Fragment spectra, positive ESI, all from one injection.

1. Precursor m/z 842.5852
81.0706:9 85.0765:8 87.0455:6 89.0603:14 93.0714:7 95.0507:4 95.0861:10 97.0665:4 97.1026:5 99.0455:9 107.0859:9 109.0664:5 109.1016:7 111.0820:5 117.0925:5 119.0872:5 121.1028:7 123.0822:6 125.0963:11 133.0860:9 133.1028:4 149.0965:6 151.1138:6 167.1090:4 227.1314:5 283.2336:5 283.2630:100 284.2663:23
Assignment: Tentative composition C42H84NO15+. Another ion of the same compound would help confirm this. (p = 0.57). Eluted at 5.8 min.
Peak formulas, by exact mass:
283.2630 = C18H35O2+
109.1016 = C8H13+
107.0859 = C8H11+
95.0861 = C7H11+
89.0603 = C4H9O2+
81.0706 = C6H9+

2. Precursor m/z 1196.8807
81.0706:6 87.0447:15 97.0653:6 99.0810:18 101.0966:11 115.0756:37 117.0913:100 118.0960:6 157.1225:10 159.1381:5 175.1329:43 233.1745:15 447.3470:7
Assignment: [M+NH4]+ of C60H122O21; best candidate, uncertain: CC(O)COC(C)COC(C)COC(C)COC(C)COC(C)COC(C)COC(C)COC(C)COC(C)COC(C)COC(C)COC(C)COC(C)COC(C)COC(C)COC(C)COC(C)COC(C)COC(C)CO. (p = 0.66). Eluted at 5.8 min.
Candidates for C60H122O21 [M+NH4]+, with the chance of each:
CC(O)COC(C)COC(C)COC(C)COC(C)COC(C)COC(C)COC(C)COC(C)COC(C)COC(C)COC(C)COC(C)COC(C)COC(C)COC(C)COC(C)COC(C)COC(C)COC(C)CO, p=0.66
not listed, p=0.34
Peak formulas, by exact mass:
447.3470 = C28H47O4+
233.1745 = C12H25O4+
175.1329 = C9H19O3+
159.1381 = C9H19O2+
157.1225 = C9H17O2+
117.0913 = C6H13O2+
115.0756 = C6H11O2+
101.0966 = C6H13O+
99.0810 = C6H11O+
97.0653 = C6H9O+
87.0447 = C4H7O2+
81.0706 = C6H9+

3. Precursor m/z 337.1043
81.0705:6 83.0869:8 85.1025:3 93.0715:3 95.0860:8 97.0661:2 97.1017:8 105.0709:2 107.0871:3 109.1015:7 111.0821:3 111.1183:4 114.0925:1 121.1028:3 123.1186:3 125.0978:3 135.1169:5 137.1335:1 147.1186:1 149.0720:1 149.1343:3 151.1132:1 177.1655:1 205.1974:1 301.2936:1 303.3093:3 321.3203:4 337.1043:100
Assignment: Ion formula C18H18NaO5+; adduct and structure open. Another ion of the same compound would help confirm this. Eluted at 5.8 min.

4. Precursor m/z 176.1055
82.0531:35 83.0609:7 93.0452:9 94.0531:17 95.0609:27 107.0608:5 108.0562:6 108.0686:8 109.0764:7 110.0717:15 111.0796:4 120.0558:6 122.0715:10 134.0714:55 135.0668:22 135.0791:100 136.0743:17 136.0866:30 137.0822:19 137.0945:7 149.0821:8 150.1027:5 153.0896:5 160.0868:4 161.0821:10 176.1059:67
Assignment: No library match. No confident formula. Small ions: 137.0822 C6H9N4+, 136.0866 C7H10N3+, 134.0714 C7H8N3+, 122.0715 C6H8N3+, 120.0558 C6H6N3+, 109.0764 C6H9N2+. Eluted at 5.8 min.

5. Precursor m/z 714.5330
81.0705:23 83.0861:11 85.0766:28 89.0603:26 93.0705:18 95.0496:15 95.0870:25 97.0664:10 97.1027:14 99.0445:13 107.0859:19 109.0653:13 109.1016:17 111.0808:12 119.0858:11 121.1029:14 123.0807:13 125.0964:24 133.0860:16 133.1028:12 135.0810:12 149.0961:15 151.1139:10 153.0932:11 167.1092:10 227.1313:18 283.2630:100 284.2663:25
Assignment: [M+NH4]+ of C36H72O12; a weak lead is CCCCCCCCCCCCCCCC(=O)OCCOCCOCCOCCOCCOCCOCCOCCOCCOCCO or something close to it. A better scan would help confirm this. (p = 0.51). Eluted at 5.8 min.
Candidates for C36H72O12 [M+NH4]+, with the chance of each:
CCCCCCCCCCCCCCCC(=O)OCCOCCOCCOCCOCCOCCOCCOCCOCCOCCO, p=0.51
not listed, p=0.49
Peak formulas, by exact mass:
283.2630 = C18H35O2+
227.1313 = C15H17NO+•
119.0858 = C9H11+
111.0808 = C7H11O+
109.1016 = C8H13+
109.0653 = C7H9O+
107.0859 = C8H11+
99.0445 = C5H7O2+
95.0496 = C6H7O+
93.0705 = C7H9+
89.0603 = C4H9O2+
83.0861 = C6H11+
81.0705 = C6H9+

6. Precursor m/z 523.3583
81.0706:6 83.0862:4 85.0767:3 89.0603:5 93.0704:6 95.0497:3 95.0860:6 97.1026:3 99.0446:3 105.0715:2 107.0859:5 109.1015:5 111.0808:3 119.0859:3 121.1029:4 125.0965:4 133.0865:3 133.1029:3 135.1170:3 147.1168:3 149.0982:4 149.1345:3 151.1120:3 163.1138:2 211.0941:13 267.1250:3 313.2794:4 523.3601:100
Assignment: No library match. No confident formula. Small ions: 151.1120 C10H15O+, 147.1168 C11H15+, 135.1170 C10H15+, 119.0859 C9H11+, 111.0808 C7H11O+, 109.1015 C8H13+, 107.0859 C8H11+, 99.0446 C5H7O2+, 95.0860 C7H11+, 95.0497 C6H7O+, 93.0704 C7H9+, 89.0603 C4H9O2+, 85.0767 C4H9N2+, 83.0862 C6H11+, 81.0706 C6H9+. Eluted at 5.8 min.

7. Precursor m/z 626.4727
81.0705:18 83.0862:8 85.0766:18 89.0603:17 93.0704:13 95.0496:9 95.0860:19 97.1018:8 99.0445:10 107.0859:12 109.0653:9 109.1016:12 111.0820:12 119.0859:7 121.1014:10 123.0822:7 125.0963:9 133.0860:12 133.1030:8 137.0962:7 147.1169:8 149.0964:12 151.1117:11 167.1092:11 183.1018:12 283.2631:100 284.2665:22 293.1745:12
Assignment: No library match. No confident formula. Small ions: 151.1117 C10H15O+, 147.1169 C11H15+, 137.0962 C9H13O+, 119.0859 C9H11+, 109.1016 C8H13+, 109.0653 C7H9O+, 107.0859 C8H11+, 99.0445 C5H7O2+, 97.1018 C7H13+, 95.0860 C7H11+, 95.0496 C6H7O+, 93.0704 C7H9+, 89.0603 C4H9O2+, 85.0766 C4H9N2+, 83.0862 C6H11+, 81.0705 C6H9+. Eluted at 5.8 min.

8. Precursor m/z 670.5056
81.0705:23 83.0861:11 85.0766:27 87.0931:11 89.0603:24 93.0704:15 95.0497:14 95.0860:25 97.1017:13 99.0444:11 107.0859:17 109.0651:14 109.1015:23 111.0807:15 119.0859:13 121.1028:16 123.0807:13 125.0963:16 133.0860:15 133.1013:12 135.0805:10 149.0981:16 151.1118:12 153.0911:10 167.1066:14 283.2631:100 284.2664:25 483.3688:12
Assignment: [M+NH4]+ of C34H68O11; a weak lead is CCCCCCCCCCCCCCCC(=O)OCCOCCOCCOCCOCCOCCOCCOCCOCCO or something close to it. Class: Fatty Acyls. (p = 0.51). Eluted at 5.8 min.
Candidates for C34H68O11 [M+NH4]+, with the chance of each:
CCCCCCCCCCCCCCCC(=O)OCCOCCOCCOCCOCCOCCOCCOCCOCCO, p=0.38
not listed, p=0.62
Peak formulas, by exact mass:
283.2631 = C18H35O2+
167.1066 = C10H15O2+
151.1118 = C10H15O+
119.0859 = C9H11+
111.0807 = C7H11O+
109.1015 = C8H13+
109.0651 = C7H9O+
107.0859 = C8H11+
99.0444 = C5H7O2+
97.1017 = C7H13+
95.0860 = C7H11+
95.0497 = C6H7O+
93.0704 = C7H9+
89.0603 = C4H9O2+
83.0861 = C6H11+
81.0705 = C6H9+

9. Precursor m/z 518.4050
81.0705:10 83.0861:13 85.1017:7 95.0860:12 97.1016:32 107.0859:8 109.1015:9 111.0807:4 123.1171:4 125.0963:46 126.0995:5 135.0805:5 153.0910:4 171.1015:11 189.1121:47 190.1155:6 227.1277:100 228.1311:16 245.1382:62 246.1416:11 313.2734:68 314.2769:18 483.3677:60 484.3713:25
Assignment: Tentative composition C28H56NO7+. Eluted at 5.8 min.
Peak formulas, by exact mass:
483.3677 = C28H51O6+ loss of H2O + NH3
313.2734 = C19H37O3+
245.1382 = C12H21O5+
227.1277 = C12H19O4+
189.1121 = C9H17O4+
171.1015 = C9H15O3+
123.1171 = C9H15+
111.0807 = C7H11O+
109.1015 = C8H13+
107.0859 = C8H11+
97.1016 = C7H13+
95.0860 = C7H11+
85.1017 = C6H13+
83.0861 = C6H11+
81.0705 = C6H9+

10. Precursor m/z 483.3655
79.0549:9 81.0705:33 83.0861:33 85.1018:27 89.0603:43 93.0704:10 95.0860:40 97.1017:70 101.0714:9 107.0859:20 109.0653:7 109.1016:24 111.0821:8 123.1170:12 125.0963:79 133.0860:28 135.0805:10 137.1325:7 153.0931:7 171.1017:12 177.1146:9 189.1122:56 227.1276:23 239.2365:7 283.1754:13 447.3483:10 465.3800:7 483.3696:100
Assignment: Tentative composition C28H51O6+. May be an in-source fragment. (p = 0.90). Eluted at 5.9 min.
Peak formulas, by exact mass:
483.3696 = C28H51O6+ (precursor)
447.3483 = C28H47O4+ loss of 2 H2O
239.2365 = C16H31O+
227.1276 = C12H19O4+
189.1122 = C9H17O4+
171.1017 = C9H15O3+
137.1325 = C10H17+
123.1170 = C9H15+
109.1016 = C8H13+
109.0653 = C7H9O+
107.0859 = C8H11+
97.1017 = C7H13+
95.0860 = C7H11+
93.0704 = C7H9+
85.1018 = C6H13+
83.0861 = C6H11+
81.0705 = C6H9+
79.0549 = C6H7+

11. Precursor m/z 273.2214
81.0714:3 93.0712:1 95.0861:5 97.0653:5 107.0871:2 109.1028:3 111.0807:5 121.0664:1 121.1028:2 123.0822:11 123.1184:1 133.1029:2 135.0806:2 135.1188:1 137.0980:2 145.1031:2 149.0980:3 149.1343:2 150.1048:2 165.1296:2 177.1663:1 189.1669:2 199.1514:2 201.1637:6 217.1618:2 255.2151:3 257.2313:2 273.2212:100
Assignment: Tentative composition C19H29O+. A better scan would help confirm this. Eluted at 5.9 min.

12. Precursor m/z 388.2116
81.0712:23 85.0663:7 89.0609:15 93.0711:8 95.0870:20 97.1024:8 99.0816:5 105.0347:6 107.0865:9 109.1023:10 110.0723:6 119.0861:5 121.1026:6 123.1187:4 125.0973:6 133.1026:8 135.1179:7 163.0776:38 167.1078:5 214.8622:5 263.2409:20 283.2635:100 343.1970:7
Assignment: Tentative composition C22H30NO5+. A better scan would help confirm this. Much of the strong signal is not assigned to this ion. Eluted at 5.9 min.

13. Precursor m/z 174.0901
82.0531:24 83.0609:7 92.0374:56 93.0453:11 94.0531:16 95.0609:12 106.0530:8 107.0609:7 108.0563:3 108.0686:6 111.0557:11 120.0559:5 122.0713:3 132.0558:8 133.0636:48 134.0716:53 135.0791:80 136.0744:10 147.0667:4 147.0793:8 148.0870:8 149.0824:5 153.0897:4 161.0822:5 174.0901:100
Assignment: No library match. No confident formula. Small ions: 161.0822 C8H9N4+, 147.0667 C7H7N4+, 134.0716 C7H8N3+, 132.0558 C7H6N3+, 107.0609 C6H7N2+. Eluted at 5.9 min.

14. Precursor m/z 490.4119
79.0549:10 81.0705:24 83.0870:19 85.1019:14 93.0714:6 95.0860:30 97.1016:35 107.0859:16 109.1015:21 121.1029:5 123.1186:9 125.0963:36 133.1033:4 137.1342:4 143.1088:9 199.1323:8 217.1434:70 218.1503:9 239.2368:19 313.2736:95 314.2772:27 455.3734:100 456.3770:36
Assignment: Tentative composition C27H56NO6+. Eluted at 5.9 min.
Peak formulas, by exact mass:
455.3734 = C27H51O5+ loss of H2O + NH3
313.2736 = C19H37O3+
239.2368 = C16H31O+
217.1434 = C11H21O4+
199.1323 = C11H19O3+
109.1015 = C8H13+
107.0859 = C8H11+
97.1016 = C7H13+
95.0860 = C7H11+
85.1019 = C6H13+
81.0705 = C6H9+
79.0549 = C6H7+

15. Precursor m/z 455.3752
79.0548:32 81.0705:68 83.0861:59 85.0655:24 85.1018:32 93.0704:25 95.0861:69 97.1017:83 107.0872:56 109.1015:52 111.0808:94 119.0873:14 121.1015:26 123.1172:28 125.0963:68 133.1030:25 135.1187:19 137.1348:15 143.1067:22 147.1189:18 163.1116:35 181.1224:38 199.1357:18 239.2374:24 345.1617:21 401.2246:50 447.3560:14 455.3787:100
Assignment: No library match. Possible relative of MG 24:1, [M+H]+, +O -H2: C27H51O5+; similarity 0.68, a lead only. No confident formula. Small ions: 143.1067 C8H15O2+, 123.1172 C9H15+, 111.0808 C7H11O+, 109.1015 C8H13+, 97.1017 C7H13+, 95.0861 C7H11+, 93.0704 C7H9+, 85.1018 C6H13+, 85.0655 C5H9O+, 83.0861 C6H11+, 81.0705 C6H9+, 79.0548 C6H7+. Eluted at 5.9 min.

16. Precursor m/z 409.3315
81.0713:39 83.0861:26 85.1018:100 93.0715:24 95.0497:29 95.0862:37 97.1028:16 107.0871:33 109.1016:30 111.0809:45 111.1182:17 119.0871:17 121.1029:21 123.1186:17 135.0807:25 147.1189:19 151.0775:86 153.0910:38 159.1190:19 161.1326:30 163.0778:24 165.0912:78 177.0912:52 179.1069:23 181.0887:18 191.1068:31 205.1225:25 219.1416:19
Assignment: Likely formula C25H44O4 ([M+H]+, ion C25H45O4+). (p = 0.77). Eluted at 5.9 min.
Peak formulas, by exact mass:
205.1225 = C13H17O2+
191.1068 = C12H15O2+
179.1069 = C11H15O2+
177.0912 = C11H13O2+
165.0912 = C10H13O2+
161.1326 = C12H17+
111.0809 = C7H11O+
109.1016 = C8H13+
95.0862 = C7H11+
95.0497 = C6H7O+
85.1018 = C6H13+
83.0861 = C6H11+

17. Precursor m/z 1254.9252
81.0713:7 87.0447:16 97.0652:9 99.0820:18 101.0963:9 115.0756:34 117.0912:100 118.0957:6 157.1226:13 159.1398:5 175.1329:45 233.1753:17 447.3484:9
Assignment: Likely CC(O)COC(C)COC(C)COC(C)COC(C)COC(C)COC(C)COC(C)COC(C)COC(C)COC(C)COC(C)COC(C)COC(C)COC(C)COC(C)COC(C)COC(C)COC(C)COC(C)COC(C)CO (C63H128O22, [M+NH4]+). (p = 0.76). Eluted at 5.9 min.
Candidates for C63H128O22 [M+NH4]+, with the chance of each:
CC(O)COC(C)COC(C)COC(C)COC(C)COC(C)COC(C)COC(C)COC(C)COC(C)COC(C)COC(C)COC(C)COC(C)COC(C)COC(C)COC(C)COC(C)COC(C)COC(C)COC(C)CO, p=0.76
not listed, p=0.24
Peak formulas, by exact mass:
447.3484 = C28H47O4+
233.1753 = C12H25O4+
175.1329 = C9H19O3+
157.1226 = C9H17O2+
117.0912 = C6H13O2+
115.0756 = C6H11O2+
101.0963 = C6H13O+
97.0652 = C6H9O+
87.0447 = C4H7O2+

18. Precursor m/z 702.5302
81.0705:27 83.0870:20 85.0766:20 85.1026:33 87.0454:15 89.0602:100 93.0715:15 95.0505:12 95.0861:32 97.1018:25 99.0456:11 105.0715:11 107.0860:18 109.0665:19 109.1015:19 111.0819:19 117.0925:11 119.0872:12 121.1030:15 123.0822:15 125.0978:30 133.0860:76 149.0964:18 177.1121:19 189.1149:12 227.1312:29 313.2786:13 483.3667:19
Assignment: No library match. No confident formula. Small ions: 109.1015 C8H13+, 107.0860 C8H11+, 97.1018 C7H13+, 95.0861 C7H11+, 89.0602 C4H9O2+, 85.0766 C4H9N2+, 81.0705 C6H9+. Eluted at 5.9 min.

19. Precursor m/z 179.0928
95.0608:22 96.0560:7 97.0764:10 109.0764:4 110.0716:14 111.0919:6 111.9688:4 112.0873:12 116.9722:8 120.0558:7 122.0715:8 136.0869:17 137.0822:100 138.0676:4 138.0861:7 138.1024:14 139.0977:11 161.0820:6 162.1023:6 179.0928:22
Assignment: Likely formula C8H10N4O ([M+H]+, ion C8H11N4O+). (p = 0.84). Eluted at 5.9 min.
Peak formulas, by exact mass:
179.0928 = C8H11N4O+ (precursor)
161.0820 = C8H9N4+ loss of H2O
137.0822 = C6H9N4+ loss of C2H2O
136.0869 = C7H10N3+ loss of HNCO
122.0715 = C6H8N3+ loss of C2H3NO
120.0558 = C6H6N3+ loss of C2H5NO
112.0873 = C5H10N3+ loss of C3HNO
111.0919 = C6H11N2+ loss of C2N2O
110.0716 = C5H8N3+ loss of C3H3NO
109.0764 = C6H9N2+ loss of C2H2N2O
97.0764 = C5H9N2+ loss of C3H2N2O
96.0560 = C4H6N3+ loss of C4H5NO
95.0608 = C5H7N2+ loss of C3H4N2O

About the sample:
Listed for the study as a whole: Homo sapiens, environmental samples
Instrument: Orbitrap (Q-Exactive)
Study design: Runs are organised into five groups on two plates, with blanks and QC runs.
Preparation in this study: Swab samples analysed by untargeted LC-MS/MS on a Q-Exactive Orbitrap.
Run details: material: swab
